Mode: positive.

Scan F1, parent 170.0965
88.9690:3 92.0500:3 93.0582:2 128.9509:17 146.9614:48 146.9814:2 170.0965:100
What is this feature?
Tentative composition C12H12N+. RT 4.1 min.

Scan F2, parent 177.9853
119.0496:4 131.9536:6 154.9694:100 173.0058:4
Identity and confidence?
Reads as inorganic or metal-containing ion. RT 4.8 min.

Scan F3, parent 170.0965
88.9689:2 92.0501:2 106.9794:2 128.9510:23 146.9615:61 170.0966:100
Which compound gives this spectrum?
Tentative composition C12H12N+. RT 4.6 min.

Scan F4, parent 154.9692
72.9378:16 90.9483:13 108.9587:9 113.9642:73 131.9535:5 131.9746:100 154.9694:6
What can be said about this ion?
Reads as inorganic or metal-containing ion. RT 4.8 min.

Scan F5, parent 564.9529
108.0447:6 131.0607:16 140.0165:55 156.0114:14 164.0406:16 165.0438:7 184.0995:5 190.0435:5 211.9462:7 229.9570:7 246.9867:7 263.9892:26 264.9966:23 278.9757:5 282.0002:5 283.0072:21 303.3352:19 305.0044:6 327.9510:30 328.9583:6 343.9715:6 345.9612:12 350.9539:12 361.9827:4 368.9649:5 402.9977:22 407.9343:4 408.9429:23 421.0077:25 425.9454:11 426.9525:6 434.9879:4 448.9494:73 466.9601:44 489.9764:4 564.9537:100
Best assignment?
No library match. No formula scored well. Low-mass fragments fit 131.0607 C8H7N2+, 108.0447 C6H6NO+. RT 4.9 min.

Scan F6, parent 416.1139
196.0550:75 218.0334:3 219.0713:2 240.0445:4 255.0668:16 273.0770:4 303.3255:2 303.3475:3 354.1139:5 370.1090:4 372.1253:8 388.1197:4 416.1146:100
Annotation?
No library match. No formula scored well. Mass differences fit CO2 to 372.1253. RT 5.0 min.

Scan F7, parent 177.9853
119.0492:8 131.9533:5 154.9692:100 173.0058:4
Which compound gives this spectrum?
Reads as inorganic or metal-containing ion. RT 4.4 min.

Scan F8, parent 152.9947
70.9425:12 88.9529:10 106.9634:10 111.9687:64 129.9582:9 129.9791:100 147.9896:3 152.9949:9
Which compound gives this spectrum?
Reads as inorganic or metal-containing ion. RT 4.8 min.

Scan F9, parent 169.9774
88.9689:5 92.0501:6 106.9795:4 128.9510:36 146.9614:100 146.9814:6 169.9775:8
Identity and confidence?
Reads as inorganic or metal-containing ion. RT 4.2 min.

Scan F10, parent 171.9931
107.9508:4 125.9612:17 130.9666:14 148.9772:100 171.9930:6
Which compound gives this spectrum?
Reads as inorganic or metal-containing ion. RT 4.6 min.

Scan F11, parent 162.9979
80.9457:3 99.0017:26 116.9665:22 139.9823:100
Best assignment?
Reads as inorganic or metal-containing ion. RT 4.9 min.

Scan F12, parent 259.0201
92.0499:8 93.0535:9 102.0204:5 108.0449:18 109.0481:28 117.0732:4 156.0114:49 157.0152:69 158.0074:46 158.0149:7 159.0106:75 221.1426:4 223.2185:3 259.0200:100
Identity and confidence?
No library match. No formula scored well. RT 4.9 min.

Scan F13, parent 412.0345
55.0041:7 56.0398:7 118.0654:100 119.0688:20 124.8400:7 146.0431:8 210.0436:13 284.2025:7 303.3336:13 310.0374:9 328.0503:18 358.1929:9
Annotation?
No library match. No formula scored well. Low-mass fragments fit 118.0654 C8H8N+. RT 5.0 min.

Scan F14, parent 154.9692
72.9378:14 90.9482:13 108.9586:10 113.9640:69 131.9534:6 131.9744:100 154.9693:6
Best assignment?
Reads as inorganic or metal-containing ion. RT 4.5 min.

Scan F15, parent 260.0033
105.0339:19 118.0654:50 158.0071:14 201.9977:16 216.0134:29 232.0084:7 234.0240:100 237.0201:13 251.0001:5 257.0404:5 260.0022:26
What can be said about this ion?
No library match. No formula scored well. Mass differences fit CO2 to 216.0134. RT 5.0 min.

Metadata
MS platform: Orbitrap QExactive HF
Preparation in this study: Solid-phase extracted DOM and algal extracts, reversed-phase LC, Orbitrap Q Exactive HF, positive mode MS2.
Sample: run type: pooled QC
Dataset: DOM Interlab-LCMS 2021 - lab15
